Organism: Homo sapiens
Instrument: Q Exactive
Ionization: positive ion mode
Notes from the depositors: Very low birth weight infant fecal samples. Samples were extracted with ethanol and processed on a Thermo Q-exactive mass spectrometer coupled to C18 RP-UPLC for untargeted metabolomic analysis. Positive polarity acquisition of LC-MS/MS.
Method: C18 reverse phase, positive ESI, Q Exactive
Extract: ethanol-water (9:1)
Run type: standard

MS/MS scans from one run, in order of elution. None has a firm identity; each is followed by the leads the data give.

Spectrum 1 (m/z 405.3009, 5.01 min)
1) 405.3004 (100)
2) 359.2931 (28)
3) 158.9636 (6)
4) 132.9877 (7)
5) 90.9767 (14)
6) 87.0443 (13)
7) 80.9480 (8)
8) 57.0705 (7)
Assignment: Ion formula probably C25H41O4+.
Annotated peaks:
- 57.0705 = C4H9+
- 87.0443 = C4H7O2+
- 359.2931 = C24H39O2+ (CH2O2 lost)
- 405.3004 = C25H41O4+ (precursor)

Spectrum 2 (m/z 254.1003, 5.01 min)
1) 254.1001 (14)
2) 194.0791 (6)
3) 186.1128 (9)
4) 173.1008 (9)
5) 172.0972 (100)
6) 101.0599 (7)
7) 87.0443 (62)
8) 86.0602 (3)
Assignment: Tentatively 2-[acetyl(2-acetyloxyethyl)amino]ethyl acetate, CC(=O)OCCN(CCOC(C)=O)C(C)=O (C10H17NO5, [M+Na]+).
Candidates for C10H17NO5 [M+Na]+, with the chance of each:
- 2-[acetyl(2-acetyloxyethyl)amino]ethyl acetate, CC(=O)OCCN(CCOC(C)=O)C(C)=O (0.65)
- not listed (0.35)
Annotated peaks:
- 87.0443 = C4H7O2+
- 101.0599 = C5H9O2+
- 172.0972 = C8H14NO3+ (C2H3NaO2 lost)
- 186.1128 = C9H16NO3+ (CHNaO2 lost)
- 194.0791 = C8H13NNaO3+ (C2H4O2 lost)
- 254.1001 = C10H17NNaO5+ (precursor)

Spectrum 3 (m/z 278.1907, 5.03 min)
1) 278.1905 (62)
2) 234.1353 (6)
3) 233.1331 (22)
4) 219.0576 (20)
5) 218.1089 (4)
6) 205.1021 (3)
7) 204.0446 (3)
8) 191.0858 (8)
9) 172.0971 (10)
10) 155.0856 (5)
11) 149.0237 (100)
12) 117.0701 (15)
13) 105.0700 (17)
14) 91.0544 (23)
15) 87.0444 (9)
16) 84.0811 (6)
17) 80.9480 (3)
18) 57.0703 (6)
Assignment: The ion is C20H24N+.

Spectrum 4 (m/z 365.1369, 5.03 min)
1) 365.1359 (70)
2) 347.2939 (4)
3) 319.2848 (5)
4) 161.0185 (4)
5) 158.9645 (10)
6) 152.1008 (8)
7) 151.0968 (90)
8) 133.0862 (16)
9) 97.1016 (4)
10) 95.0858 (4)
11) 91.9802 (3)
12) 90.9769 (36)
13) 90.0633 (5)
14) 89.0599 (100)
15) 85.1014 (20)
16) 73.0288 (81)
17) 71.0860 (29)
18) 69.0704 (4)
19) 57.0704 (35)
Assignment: Likely formula C20H22O5 ([M+Na]+, ion C20H22NaO5+). This ion alone may not settle the call.
Annotated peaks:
- 57.0704 = C4H9+
- 71.0860 = C5H11+
- 73.0288 = C3H5O2+
- 85.1014 = C6H13+
- 95.0858 = C7H11+
- 151.0968 = C6H15O4+
- 365.1359 = C20H22NaO5+ (precursor)

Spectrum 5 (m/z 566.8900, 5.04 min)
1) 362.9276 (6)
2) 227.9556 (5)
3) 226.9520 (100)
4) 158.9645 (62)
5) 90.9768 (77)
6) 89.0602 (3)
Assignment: Likely inorganic or metal-containing ion.

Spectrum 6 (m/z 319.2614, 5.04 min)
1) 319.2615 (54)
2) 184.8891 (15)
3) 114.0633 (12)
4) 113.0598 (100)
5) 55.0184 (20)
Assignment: By mass alone: 55.0184 C3H3O+. Candidate ion formulas, none certain: C21H35O2+ (score 0.18, explains 64%).

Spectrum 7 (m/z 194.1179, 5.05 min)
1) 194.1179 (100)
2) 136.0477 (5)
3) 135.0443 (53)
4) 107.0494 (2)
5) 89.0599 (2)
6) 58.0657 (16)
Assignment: [M]+ of C11H16NO2; a weak lead is (4-carboxyphenyl)methyl-trimethylazanium, C[N+](C)(C)Cc1ccc(C(=O)O)cc1 or something close to it.
Candidates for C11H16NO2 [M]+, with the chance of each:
- (4-carboxyphenyl)methyl-trimethylazanium, C[N+](C)(C)Cc1ccc(C(=O)O)cc1 (0.40)
- (3-carboxyphenyl)methyl-trimethylazanium, C[N+](C)(C)Cc1cccc(C(=O)O)c1 (0.06)
- not listed (0.54)
Annotated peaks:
- 58.0657 = C3H8N+
- 107.0494 = C7H7O+ (C4H9NO lost)
- 135.0443 = C8H7O2+ (C3H9N lost)
- 194.1179 = C11H16NO2+ (precursor)

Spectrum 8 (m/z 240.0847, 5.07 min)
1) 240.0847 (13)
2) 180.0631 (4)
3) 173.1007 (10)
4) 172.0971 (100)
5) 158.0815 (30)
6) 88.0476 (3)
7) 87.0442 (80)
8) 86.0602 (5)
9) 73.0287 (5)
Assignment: By mass alone: 87.0442 C4H7O2+, 73.0287 C3H5O2+. Candidate ion formulas, none certain: C11H14NO5+ (score 0.13, explains 78%).

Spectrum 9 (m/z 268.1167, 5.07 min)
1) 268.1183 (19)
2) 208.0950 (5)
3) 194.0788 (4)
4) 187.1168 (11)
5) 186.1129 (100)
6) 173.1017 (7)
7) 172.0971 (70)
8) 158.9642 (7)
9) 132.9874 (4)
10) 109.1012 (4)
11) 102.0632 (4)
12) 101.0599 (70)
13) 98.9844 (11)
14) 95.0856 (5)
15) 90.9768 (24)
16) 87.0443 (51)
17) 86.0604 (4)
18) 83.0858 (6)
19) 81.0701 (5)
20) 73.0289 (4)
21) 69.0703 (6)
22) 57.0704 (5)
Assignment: By mass alone: 87.0443 C4H7O2+, 83.0858 C6H11+, 69.0703 C5H9+. Candidate ion formulas, none certain: C13H18NO5+ (score 0.15, explains 72%).

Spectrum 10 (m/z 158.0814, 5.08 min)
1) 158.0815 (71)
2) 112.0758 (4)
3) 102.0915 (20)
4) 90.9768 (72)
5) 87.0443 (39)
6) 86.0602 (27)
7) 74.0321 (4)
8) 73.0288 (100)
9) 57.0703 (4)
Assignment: Ion formula probably C7H12NO3+.
Annotated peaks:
- 73.0288 = C3H5O2+ (C4H7NO lost)
- 86.0602 = C4H8NO+ (C3H4O2 lost)
- 87.0443 = C4H7O2+ (C3H5NO lost)
- 102.0915 = C5H12NO+ (C2O2 lost)
- 112.0758 = C6H10NO+ (CH2O2 lost)
- 158.0815 = C7H12NO3+ (precursor)

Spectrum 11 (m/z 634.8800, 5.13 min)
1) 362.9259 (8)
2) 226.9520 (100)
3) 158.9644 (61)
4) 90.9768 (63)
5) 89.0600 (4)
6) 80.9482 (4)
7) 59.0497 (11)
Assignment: Likely inorganic or metal-containing ion.

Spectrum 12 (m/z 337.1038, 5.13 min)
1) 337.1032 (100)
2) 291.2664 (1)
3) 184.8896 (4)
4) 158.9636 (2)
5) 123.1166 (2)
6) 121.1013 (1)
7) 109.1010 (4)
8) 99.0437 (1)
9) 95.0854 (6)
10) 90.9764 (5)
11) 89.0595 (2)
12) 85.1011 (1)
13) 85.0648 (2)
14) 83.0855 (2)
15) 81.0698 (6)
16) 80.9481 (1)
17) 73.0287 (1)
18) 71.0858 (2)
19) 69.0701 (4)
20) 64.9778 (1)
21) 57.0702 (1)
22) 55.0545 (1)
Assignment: Likely formula C18H18O5 ([M+Na]+, ion C18H18NaO5+). A better scan would help confirm this.
Annotated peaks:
- 55.0545 = C4H7+
- 57.0702 = C4H9+
- 69.0701 = C5H9+
- 71.0858 = C5H11+
- 73.0287 = C3H5O2+
- 81.0698 = C6H9+
- 83.0855 = C6H11+
- 85.0648 = C5H9O+
- 85.1011 = C6H13+
- 95.0854 = C7H11+
- 99.0437 = C5H7O2+
- 109.1010 = C8H13+
- 121.1013 = C9H13+
- 337.1032 = C18H18NaO5+ (precursor)

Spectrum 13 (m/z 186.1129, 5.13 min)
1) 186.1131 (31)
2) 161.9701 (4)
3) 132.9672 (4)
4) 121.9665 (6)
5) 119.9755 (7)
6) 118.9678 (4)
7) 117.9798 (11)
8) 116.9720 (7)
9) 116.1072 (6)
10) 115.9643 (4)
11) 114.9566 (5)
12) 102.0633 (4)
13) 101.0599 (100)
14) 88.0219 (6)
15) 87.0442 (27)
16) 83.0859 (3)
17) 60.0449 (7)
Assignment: Ion formula probably C9H16NO3+.
Annotated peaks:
- 60.0449 = C2H6NO+
- 87.0442 = C4H7O2+ (C5H9NO lost)
- 101.0599 = C5H9O2+ (C4H7NO lost)
- 116.1072 = C6H14NO+ (C3H2O2 lost)
- 186.1131 = C9H16NO3+ (precursor)

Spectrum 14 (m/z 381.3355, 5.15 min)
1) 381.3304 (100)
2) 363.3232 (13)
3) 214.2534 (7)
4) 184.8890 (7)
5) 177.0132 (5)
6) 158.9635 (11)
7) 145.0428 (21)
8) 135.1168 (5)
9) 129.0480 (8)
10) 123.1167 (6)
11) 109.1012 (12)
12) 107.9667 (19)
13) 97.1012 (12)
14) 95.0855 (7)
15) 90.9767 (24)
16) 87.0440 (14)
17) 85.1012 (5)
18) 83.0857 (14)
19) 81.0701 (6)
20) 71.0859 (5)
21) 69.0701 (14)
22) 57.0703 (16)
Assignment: Neutral losses: H2O to 363.3232. By mass alone: 97.1012 C7H13+, 87.0440 C4H7O2+, 85.1012 C6H13+, 83.0857 C6H11+, 71.0859 C5H11+, 69.0701 C5H9+, 57.0703 C4H9+.

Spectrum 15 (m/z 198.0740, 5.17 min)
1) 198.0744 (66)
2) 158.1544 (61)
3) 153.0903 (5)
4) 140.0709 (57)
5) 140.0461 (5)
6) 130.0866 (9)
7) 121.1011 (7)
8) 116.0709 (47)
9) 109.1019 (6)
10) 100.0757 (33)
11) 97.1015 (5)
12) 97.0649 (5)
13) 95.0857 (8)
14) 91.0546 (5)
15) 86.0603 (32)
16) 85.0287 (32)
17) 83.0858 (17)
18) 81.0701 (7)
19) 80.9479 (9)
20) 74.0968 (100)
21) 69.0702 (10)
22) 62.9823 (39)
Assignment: Ion formula probably C9H12NO4+. This spectrum alone may not be enough to confirm it.
Annotated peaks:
- 69.0702 = C5H9+
- 81.0701 = C6H9+
- 83.0858 = C6H11+
- 85.0287 = C4H5O2+
- 86.0603 = C4H8NO+
- 91.0546 = C7H7+
- 95.0857 = C7H11+
- 97.0649 = C6H9O+
- 100.0757 = C5H10NO+ (C4H2O3 lost)
- 116.0709 = C5H10NO2+ (C4H2O2 lost)
- 140.0709 = C7H10NO2+ (C2H2O2 lost)
- 198.0744 = C9H12NO4+ (precursor)

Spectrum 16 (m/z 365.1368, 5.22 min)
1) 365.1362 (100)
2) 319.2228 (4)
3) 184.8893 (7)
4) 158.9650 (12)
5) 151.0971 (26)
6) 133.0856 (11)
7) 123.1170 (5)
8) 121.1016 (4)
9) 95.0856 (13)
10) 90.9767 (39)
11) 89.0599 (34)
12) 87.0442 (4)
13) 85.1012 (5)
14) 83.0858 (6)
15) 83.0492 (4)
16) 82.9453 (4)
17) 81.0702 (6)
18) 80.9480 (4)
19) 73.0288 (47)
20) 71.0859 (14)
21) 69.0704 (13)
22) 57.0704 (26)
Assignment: [M+Na]+ of C20H22O5; a weak lead is Di(propylene glycol) dibenzoate, CC(COCC(C)OC(=O)c1ccccc1)OC(=O)c1ccccc1 or something close to it. This ion alone may not settle the call.
Annotated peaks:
- 57.0704 = C4H9+
- 69.0704 = C5H9+
- 71.0859 = C5H11+
- 73.0288 = C3H5O2+
- 81.0702 = C6H9+
- 83.0492 = C5H7O+
- 83.0858 = C6H11+
- 85.1012 = C6H13+
- 87.0442 = C4H7O2+
- 95.0856 = C7H11+
- 121.1016 = C9H13+
- 123.1170 = C9H15+
- 151.0971 = C6H15O4+
- 365.1362 = C20H22NaO5+ (precursor)

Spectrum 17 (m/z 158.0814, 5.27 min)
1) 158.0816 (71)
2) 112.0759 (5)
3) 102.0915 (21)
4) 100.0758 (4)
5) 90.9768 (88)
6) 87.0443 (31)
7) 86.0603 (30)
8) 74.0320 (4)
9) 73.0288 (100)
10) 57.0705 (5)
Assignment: Ion formula probably C7H12NO3+.
Annotated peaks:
- 57.0705 = C4H9+
- 73.0288 = C3H5O2+ (C4H7NO lost)
- 86.0603 = C4H8NO+ (C3H4O2 lost)
- 87.0443 = C4H7O2+ (C3H5NO lost)
- 102.0915 = C5H12NO+ (C2O2 lost)
- 112.0759 = C6H10NO+ (CH2O2 lost)
- 158.0816 = C7H12NO3+ (precursor)

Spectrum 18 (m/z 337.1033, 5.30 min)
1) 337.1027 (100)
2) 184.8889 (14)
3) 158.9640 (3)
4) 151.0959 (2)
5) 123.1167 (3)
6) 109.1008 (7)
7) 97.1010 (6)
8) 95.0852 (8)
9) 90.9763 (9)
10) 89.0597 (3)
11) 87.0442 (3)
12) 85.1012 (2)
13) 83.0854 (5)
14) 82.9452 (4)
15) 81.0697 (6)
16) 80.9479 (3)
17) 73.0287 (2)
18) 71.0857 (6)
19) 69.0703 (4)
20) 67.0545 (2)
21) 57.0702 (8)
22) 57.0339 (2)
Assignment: Likely formula C18H18O5 ([M+Na]+, ion C18H18NaO5+). A better scan would help confirm this.
Annotated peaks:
- 57.0339 = C3H5O+
- 57.0702 = C4H9+
- 67.0545 = C5H7+
- 69.0703 = C5H9+
- 71.0857 = C5H11+
- 73.0287 = C3H5O2+
- 81.0697 = C6H9+
- 83.0854 = C6H11+
- 85.1012 = C6H13+
- 87.0442 = C4H7O2+
- 95.0852 = C7H11+
- 97.1010 = C7H13+
- 109.1008 = C8H13+
- 337.1027 = C18H18NaO5+ (precursor)

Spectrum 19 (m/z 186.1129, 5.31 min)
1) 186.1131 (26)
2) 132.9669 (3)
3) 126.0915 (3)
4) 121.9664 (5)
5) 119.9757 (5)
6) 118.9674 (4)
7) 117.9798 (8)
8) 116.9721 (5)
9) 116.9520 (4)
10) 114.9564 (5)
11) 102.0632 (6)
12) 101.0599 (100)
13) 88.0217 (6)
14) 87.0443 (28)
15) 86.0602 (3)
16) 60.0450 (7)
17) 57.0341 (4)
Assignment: Ion formula probably C9H16NO3+.
Annotated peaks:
- 57.0341 = C3H5O+
- 60.0450 = C2H6NO+
- 87.0443 = C4H7O2+ (C5H9NO lost)
- 101.0599 = C5H9O2+ (C4H7NO lost)
- 186.1131 = C9H16NO3+ (precursor)

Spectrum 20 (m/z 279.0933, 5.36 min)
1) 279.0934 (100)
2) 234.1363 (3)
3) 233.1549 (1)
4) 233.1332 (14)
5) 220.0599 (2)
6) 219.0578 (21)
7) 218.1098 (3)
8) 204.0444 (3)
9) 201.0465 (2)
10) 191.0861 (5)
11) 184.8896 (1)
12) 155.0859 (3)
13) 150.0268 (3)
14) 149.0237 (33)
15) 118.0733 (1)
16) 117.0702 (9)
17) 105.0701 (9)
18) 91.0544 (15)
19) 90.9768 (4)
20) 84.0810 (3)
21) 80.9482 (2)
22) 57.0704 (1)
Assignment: Ion formula probably C18H16OP+.

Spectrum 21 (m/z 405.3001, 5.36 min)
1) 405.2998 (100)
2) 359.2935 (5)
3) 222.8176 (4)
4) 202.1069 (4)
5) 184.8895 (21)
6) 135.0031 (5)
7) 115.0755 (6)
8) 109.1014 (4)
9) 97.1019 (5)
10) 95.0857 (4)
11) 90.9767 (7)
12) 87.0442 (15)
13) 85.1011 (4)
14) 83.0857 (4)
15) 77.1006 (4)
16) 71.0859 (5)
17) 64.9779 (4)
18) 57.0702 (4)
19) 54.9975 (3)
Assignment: Ion formula probably C25H41O4+. A better scan would help confirm this.
Candidates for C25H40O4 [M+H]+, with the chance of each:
- CC(=O)OC1CCC2C3CCC4CC(C5(C)OCCO5)CCC4(C)C3CCC12C (0.22)
- CC1C(C)C2CC1C1C3CC(CCCCCCC(=O)OCC4OCCO4)C(C3)C21 (0.03)
- CC1(C2CCC3C4CCC5CC(CC(=O)O)CCC5(C)C4CCC32C)OCCO1 (0.03)
- CC1C(C)C2CC1C1C3CC(CCCCCCC(=O)OCC4COCO4)C(C3)C21 (0.03)
- not listed (0.69)
Annotated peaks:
- 57.0702 = C4H9+
- 71.0859 = C5H11+
- 83.0857 = C6H11+
- 85.1011 = C6H13+
- 87.0442 = C4H7O2+
- 95.0857 = C7H11+
- 97.1019 = C7H13+
- 109.1014 = C8H13+
- 115.0755 = C6H11O2+
- 359.2935 = C24H39O2+ (CH2O2 lost)
- 405.2998 = C25H41O4+ (precursor)

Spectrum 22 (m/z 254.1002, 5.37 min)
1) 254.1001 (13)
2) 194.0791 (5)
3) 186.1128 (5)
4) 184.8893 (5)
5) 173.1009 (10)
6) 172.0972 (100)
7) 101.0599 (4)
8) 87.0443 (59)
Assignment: Tentatively 2-[acetyl(2-acetyloxyethyl)amino]ethyl acetate, CC(=O)OCCN(CCOC(C)=O)C(C)=O (C10H17NO5, [M+Na]+).
Candidates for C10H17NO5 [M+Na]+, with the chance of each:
- 2-[acetyl(2-acetyloxyethyl)amino]ethyl acetate, CC(=O)OCCN(CCOC(C)=O)C(C)=O (0.65)
- not listed (0.35)
Annotated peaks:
- 87.0443 = C4H7O2+
- 101.0599 = C5H9O2+
- 172.0972 = C8H14NO3+ (C2H3NaO2 lost)
- 186.1128 = C9H16NO3+ (CHNaO2 lost)
- 194.0791 = C8H13NNaO3+ (C2H4O2 lost)
- 254.1001 = C10H17NNaO5+ (precursor)
